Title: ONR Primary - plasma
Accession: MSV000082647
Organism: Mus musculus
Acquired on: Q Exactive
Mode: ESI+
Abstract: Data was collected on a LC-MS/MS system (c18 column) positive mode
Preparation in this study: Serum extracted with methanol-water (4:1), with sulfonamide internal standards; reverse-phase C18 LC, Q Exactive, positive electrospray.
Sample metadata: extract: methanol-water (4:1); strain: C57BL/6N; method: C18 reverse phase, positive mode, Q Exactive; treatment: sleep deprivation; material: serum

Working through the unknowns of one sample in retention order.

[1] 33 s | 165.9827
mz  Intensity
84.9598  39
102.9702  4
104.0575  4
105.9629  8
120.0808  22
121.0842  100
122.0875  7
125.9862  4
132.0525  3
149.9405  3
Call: Likely inorganic or metal-containing ion. This scan alone may not settle the call. (p = 0.78)

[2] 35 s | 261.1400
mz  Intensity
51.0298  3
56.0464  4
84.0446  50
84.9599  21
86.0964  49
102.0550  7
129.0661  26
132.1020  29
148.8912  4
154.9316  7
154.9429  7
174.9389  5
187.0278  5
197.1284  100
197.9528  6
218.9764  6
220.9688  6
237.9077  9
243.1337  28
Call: Low-mass fragments fit 132.1020 C6H14NO2+, 129.0661 C5H9N2O2+, 102.0550 C4H8NO2+, 84.0446 C4H6NO+.

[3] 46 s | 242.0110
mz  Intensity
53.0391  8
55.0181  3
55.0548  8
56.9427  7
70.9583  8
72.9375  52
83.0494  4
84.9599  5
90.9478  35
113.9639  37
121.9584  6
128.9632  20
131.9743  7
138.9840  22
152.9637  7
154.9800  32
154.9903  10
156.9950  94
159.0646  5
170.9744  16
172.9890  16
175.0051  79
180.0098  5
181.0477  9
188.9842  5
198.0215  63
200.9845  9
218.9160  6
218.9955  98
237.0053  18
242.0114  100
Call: Probably not a sample metabolite as such: iron adduct ion, FeC8H12NO4+. (p = 0.91)

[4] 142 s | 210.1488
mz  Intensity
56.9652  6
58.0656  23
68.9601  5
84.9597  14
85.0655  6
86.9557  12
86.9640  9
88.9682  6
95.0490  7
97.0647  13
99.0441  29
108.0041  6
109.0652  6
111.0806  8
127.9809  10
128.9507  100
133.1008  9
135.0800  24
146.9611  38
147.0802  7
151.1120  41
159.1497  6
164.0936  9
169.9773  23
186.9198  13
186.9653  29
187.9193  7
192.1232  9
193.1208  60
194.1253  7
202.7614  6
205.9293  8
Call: Ion formula C12H20NO2+; adduct and structure open.

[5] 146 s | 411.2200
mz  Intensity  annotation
52.0456  5
69.0340  51  C4H5O+
83.0493  27  C5H7O+
87.0442  77  C4H7O2+
89.0598  100  C4H9O2+
99.0440  32  C5H7O2+
111.0441  43  C6H7O2+
125.0598  10  C7H9O2+
129.0545  8  C6H9O3+
131.0704  16  C6H11O3+
133.0859  66  C6H13O3+
151.0965  9  C6H15O4+
155.0703  12  C8H11O3+
245.0752  7
328.8520  7
342.8448  7
411.2227  7  C18H35O10+ precursor
Call: Ion C18H35O10+, likely [M+H]+ of C18H34O10; structure open. (p = 0.87).
Structure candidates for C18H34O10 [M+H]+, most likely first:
- OCCOCCOCCOC1COC2C(OCCOCCOCCO)COC12 (in silico), p=0.10
- none of these, p=0.90

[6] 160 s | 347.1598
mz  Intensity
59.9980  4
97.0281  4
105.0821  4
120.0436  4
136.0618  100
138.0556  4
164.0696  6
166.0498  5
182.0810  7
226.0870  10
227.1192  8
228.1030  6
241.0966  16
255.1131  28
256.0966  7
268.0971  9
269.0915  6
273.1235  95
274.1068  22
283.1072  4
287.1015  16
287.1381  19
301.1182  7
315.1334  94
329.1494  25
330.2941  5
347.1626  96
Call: Precursor loses H2O to 329.1494, CH4O to 315.1334, C2H4O2 to 287.1381. Low-mass fragments fit 136.0618 C5H6N5+.

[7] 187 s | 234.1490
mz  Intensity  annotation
113.9636  7
131.9742  3
158.0969  3
159.1047  5
188.1434  52  C13H18N+ loss of CH2O2
188.9246  4
189.1461  4
193.9304  9
211.9417  6
216.1385  100  C14H18NO+ loss of H2O
217.1416  7
234.1489  71  C14H20NO2+ precursor
Call: Ion formula C14H20NO2+; adduct and structure open. This scan alone may not settle the call. (p = 0.96)

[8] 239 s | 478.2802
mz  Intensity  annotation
79.0455  4
79.8834  5
87.0443  7  C4H7O2+
89.0598  11
133.0859  11
147.9132  5
222.2805  6
237.7983  6
250.2996  5
332.2227  35  C20H30NO3+
478.2784  100  C26H40NO7+ precursor
Call: Best ion formula, uncertain: C26H40NO7+. (p = 0.85)

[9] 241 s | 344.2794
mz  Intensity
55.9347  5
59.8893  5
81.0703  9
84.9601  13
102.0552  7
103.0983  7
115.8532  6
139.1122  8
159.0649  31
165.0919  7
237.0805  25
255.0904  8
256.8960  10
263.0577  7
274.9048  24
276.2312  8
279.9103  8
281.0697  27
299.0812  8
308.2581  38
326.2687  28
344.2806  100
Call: Precursor loses H2O to 326.2687, 2 H2O to 308.2581. Ranked ion formulas (unconfirmed): C19H38NO4+, score 0.90. The first would be C19H37NO4 as [M+H]+. Under C19H38NO4+: main product ions: 326.2687 C19H36NO3+, 308.2581 C19H34NO2+, 276.2312 C18H30NO+, 165.0919 C10H13O2+, 159.0649 C7H11O4+, 139.1122 C9H15O+, 102.0552 C4H8NO2+, 81.0703 C6H9+.

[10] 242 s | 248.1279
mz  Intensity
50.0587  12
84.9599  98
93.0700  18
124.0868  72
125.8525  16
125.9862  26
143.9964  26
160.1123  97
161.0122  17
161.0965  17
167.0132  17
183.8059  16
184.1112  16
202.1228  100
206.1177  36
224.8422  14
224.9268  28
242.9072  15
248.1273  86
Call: Best ion formula, uncertain: C14H18NO3+.

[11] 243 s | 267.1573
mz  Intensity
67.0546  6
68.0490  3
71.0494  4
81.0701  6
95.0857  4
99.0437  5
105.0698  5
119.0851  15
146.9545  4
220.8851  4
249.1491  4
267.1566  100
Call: Low-mass fragments fit 119.0851 C9H11+, 105.0698 C8H9+, 95.0857 C7H11+, 81.0701 C6H9+, 71.0494 C4H7O+, 68.0490 C4H6N+, 67.0546 C5H7+.

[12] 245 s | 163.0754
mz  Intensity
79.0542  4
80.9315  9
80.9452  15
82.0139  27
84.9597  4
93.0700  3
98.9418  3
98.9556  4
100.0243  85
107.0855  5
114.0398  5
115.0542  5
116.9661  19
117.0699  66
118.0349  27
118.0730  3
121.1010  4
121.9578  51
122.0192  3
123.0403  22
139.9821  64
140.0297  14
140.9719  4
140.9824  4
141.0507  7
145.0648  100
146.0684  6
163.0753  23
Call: Ion C10H11O2+, likely [M+H]+ of C10H10O2; structure open. Much of the strong signal is not assigned to this ion.

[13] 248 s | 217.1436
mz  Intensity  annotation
56.9652  6
64.0724  5
67.0546  8  C5H7+
69.0703  49  C5H9+
79.0546  9  C6H7+
81.0702  9  C6H9+
83.0859  10  C6H11+
93.0698  11  C7H9+
95.0855  10  C7H11+
97.0648  32  C6H9O+
107.0854  26  C8H11+
109.1013  10  C8H13+
111.0810  5  C7H11O+
121.1008  7  C9H13+ loss of C2H8O4
133.9269  8
134.9542  36
135.1169  100  C10H15+ loss of CH6O4
136.1203  9
142.0179  5
145.1018  9  C11H13+ loss of H8O4
151.9376  23
152.9391  11
152.9644  32
153.1273  62  C10H17O+ loss of CH2O2 + H2O
153.9371  9
163.1126  8  C11H15O+ loss of 3 H2O
175.9552  6
175.9804  14
176.9718  8
185.1038  6
194.9423  9
217.1422  53  C11H21O4+ precursor
Call: [M+H]+ of C11H20O4, probably Undecanedioic acid, O=C(O)CCCCCCCCCC(=O)O. Likely class: Fatty Acyls. (p = 0.80).
Structure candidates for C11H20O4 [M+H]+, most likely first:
- Undecanedioic acid, O=C(O)CCCCCCCCCC(=O)O, p=0.80
- none of these, p=0.20

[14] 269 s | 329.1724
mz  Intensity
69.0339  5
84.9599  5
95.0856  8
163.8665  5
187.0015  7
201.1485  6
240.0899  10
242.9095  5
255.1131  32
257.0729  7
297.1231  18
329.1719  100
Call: Low-mass fragments fit 95.0856 C7H11+, 69.0339 C4H5O+.

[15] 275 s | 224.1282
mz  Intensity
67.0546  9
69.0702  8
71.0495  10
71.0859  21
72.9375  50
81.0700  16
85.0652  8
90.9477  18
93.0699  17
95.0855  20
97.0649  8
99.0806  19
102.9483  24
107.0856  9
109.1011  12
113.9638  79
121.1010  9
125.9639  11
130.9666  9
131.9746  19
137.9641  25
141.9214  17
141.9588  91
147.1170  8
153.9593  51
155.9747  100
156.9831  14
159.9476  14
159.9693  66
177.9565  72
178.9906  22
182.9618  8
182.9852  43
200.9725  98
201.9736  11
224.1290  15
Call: Best ion formula, uncertain: C12H18NO3+. This scan alone may not settle the call. Much of the strong signal is not assigned to this ion.

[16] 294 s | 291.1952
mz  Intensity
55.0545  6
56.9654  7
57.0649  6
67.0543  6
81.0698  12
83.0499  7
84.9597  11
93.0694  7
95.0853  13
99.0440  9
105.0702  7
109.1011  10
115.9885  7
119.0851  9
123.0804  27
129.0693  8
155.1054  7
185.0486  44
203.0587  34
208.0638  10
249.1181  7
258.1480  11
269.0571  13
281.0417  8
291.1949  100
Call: Best ion formula, uncertain: C18H27O3+.
